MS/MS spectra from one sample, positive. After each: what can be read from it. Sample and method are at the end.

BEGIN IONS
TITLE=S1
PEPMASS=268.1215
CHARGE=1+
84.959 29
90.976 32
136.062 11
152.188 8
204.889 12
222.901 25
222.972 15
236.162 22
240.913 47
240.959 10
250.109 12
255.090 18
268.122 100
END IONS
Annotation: Ion formula probably C10H22NO5S+. The call may need more than this one scan. It comes off at 10.8 min.

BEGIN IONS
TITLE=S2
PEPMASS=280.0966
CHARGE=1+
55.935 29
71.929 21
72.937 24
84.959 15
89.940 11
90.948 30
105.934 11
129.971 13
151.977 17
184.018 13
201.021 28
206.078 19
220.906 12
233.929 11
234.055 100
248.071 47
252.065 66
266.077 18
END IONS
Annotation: Losses from the precursor: C2H4 to 252.065, CH4O to 248.071, C2H6O to 234.055. Formula candidates: C17H14NO3+ 0.48. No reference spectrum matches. It comes off at 11.1 min.

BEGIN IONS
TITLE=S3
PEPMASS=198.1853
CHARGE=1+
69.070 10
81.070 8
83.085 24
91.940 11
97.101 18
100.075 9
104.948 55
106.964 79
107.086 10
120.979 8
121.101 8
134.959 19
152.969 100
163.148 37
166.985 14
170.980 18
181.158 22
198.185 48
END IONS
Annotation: Ion formula probably C12H24NO+. Some main peaks are unassigned, so the spectrum may be mixed. It comes off at 11.0 min.

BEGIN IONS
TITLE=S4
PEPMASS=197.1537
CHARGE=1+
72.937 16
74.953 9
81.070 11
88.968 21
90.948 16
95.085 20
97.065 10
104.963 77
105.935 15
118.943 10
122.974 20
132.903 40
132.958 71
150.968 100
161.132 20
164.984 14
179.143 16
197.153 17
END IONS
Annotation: Ion formula probably C12H21O2+. Possibly formed in the source. Some main peaks are unassigned, so the spectrum may be mixed. It comes off at 10.9 min.

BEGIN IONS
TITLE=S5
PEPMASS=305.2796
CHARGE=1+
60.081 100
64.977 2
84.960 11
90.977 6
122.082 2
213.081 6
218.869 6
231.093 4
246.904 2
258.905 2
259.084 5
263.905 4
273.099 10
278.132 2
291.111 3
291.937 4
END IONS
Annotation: Formula candidates: C16H37N2O3+ 0.11. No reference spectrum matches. It comes off at 10.9 min.

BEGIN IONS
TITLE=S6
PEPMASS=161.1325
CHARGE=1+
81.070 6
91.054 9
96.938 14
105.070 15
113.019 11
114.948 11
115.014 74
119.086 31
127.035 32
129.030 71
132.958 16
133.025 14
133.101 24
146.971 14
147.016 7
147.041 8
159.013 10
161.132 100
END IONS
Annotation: Ion formula probably C12H17+. This scan alone may not settle the call. Some main peaks are unassigned, so the spectrum may be mixed. It comes off at 10.9 min.

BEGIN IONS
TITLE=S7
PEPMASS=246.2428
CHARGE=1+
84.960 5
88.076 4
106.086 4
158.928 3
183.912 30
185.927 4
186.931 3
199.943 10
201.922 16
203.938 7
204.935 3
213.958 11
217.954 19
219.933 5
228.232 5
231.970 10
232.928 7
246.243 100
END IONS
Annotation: Ion formula probably C14H32NO2+. It comes off at 11.0 min.

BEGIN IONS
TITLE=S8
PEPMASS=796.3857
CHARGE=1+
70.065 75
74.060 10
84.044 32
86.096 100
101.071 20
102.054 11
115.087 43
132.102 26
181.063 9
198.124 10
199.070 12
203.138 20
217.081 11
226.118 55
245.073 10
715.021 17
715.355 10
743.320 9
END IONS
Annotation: No confident formula. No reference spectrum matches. It comes off at 11.0 min.

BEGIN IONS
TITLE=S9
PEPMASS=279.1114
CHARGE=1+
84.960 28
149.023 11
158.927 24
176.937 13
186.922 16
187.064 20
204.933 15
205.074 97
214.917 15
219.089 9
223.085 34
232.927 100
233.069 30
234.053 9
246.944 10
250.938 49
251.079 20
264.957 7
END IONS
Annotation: Losses from the precursor: C2H4 to 251.079, C2H6O to 233.069. No confident formula. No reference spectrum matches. It comes off at 11.1 min.

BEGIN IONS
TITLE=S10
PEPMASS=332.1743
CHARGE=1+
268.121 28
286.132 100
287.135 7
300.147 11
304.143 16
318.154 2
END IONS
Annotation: Losses from the precursor: C2H4 to 304.143, CH4O to 300.147, C2H6O to 286.132. No confident formula. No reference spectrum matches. It comes off at 10.8 min.

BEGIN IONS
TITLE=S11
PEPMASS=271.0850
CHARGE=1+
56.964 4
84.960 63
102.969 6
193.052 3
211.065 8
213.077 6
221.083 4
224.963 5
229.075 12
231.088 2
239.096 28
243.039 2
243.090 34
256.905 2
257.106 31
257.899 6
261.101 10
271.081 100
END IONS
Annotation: Probably not a sample metabolite as such: calcium adduct ion, CaC11H19O5+. It comes off at 10.9 min.

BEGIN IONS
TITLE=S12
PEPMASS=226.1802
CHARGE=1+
67.054 4
81.070 8 C6H9+ (loss of C7H15NO2)
83.086 5 C6H11+ (loss of C7H13NO2)
84.960 4
90.976 7
93.070 8 C7H9+ (loss of C6H15NO2)
95.085 3
96.081 6 C6H10N+ (loss of C7H14O2)
107.086 8 C8H11+ (loss of C5H13NO2)
110.096 6 C7H12N+ (loss of C6H12O2)
121.101 6 C9H13+ (loss of C4H11NO2)
124.112 6 C8H14N+ (loss of C5H10O2)
149.132 16 C11H17+ (loss of C2H7NO2)
166.159 100 C11H20N+ (loss of C2H4O2)
167.166 5
194.154 7 C12H20NO+ (loss of CH4O)
212.164 74 C12H22NO2+ (loss of CH2)
213.154 4
END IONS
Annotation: Likely formula C13H23NO2 ([M+H]+, ion C13H24NO2+). It comes off at 10.8 min.
Ranked candidates for C13H23NO2 [M+H]+: methyl 11-cyanoundecanoate, COC(=O)CCCCCCCCCCC#N (16%); none of these (84%)

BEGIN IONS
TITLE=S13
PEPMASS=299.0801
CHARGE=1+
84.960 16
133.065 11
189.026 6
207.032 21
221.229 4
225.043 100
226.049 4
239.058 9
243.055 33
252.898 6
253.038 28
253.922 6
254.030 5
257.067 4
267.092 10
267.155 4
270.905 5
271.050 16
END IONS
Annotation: Likely siloxane background ion. It comes off at 10.7 min.

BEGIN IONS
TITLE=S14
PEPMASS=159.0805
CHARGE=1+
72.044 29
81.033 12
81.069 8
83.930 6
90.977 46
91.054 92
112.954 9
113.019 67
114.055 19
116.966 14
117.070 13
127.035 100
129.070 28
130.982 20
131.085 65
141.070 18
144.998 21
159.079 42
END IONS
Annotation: Likely formula C11H10O ([M+H]+, ion C11H11O+). It comes off at 11.1 min.

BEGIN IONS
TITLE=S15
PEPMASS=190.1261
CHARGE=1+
57.070 4 C4H9+ (loss of C5H11NOS)
78.001 6 CH4NOS+ (loss of C8H16)
84.960 5
86.096 3 C5H12N+ (loss of C4H8OS)
118.954 1
126.928 1
134.063 21 C5H12NOS+ (loss of C4H8)
143.937 1
143.973 4
144.936 2
145.101 11
148.079 2 C6H14NOS+ (loss of C3H6)
161.983 3
163.027 4
173.097 5
175.991 1
176.023 1
190.126 100 precursor
END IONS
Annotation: Ion formula probably C9H20NOS+. It comes off at 11.0 min.

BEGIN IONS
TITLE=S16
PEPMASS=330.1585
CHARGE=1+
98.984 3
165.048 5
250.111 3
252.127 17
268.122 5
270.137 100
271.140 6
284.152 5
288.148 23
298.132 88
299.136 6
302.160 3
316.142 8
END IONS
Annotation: Losses from the precursor: CH4O to 298.132, C2H2O to 288.148, C2H4O2 to 270.137. No confident formula. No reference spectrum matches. It comes off at 10.9 min.

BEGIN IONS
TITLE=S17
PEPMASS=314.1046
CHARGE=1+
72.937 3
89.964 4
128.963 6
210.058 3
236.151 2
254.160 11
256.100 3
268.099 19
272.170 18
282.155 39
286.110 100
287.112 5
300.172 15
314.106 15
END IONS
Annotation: Losses from the precursor: CO to 286.110, CH2O2 to 268.099. No confident formula. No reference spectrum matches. It comes off at 10.9 min.

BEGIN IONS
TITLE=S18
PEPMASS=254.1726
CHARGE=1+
84.960 4
90.976 3
98.984 3
140.914 2
198.927 3
222.148 4
236.162 64 C12H23NNaO2+ (loss of H2O)
237.160 3
239.941 2
240.938 11
254.174 100 precursor
END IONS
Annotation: Ion formula probably C12H25NNaO3+. It comes off at 11.0 min.
Ranked candidates for C12H25NO3 [M+Na]+: CCCCCCCCNC(C(=O)O)C(C)O (15%); 3-hydroxy-2-(nonylamino)propanoic acid, CCCCCCCCCNC(CO)C(=O)O (13%); CCCCCCCC(C)NC(CO)C(=O)O (5%); 2-amino-3-hydroxydodecanoic acid, CCCCCCCCCC(O)C(N)C(=O)O (3%); none of these (64%)

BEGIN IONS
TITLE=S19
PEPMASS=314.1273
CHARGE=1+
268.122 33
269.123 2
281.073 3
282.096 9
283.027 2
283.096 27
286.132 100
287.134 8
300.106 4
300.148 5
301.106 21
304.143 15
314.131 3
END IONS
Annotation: Losses from the precursor: CO to 286.132, CH2O2 to 268.122. No confident formula. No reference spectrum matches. It comes off at 10.8 min.

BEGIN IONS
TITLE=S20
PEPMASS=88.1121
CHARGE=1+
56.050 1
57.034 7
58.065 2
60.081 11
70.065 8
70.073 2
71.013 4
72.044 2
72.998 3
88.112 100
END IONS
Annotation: Likely formula C5H13N ([M+H]+, ion C5H14N+). It comes off at 11.1 min.

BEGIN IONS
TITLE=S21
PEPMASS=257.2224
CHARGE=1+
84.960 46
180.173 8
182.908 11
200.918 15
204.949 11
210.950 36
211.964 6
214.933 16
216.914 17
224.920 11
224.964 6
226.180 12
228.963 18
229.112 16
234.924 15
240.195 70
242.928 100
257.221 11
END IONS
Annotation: Ion formula probably C14H29N2O2+. Some main peaks are unassigned, so the spectrum may be mixed. It comes off at 10.7 min.

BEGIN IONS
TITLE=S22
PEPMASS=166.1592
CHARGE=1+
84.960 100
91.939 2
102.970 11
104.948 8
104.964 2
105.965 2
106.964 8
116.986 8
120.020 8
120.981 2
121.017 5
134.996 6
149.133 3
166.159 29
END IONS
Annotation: Composition C11H20N+; not identified further. Possibly formed in the source. Some main peaks are unassigned, so the spectrum may be mixed. It comes off at 10.8 min.

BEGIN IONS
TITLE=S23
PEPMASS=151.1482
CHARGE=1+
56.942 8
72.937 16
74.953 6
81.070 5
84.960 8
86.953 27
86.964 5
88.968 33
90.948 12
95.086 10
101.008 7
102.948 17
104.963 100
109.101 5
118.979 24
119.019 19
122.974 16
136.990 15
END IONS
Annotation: Ion formula probably C11H19+. Another ion of the same compound would help confirm this. Some main peaks are unassigned, so the spectrum may be mixed. It comes off at 10.9 min.

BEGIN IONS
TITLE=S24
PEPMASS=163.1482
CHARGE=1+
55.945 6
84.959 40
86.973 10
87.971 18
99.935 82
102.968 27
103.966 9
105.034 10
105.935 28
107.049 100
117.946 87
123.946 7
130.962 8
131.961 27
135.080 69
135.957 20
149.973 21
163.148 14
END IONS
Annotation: Composition C12H19+; not identified further. Possibly formed in the source. Some main peaks are unassigned, so the spectrum may be mixed. It comes off at 11.0 min.

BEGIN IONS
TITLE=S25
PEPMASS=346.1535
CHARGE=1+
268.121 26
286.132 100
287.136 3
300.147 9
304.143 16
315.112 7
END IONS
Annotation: Losses from the precursor: C2H2O to 304.143, C2H4O2 to 286.132. No confident formula. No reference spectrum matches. It comes off at 10.8 min.

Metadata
Species: Mus musculus
Mass spectrometer: Q Exactive HF
Sample metadata: material: pancreatic islets
Project: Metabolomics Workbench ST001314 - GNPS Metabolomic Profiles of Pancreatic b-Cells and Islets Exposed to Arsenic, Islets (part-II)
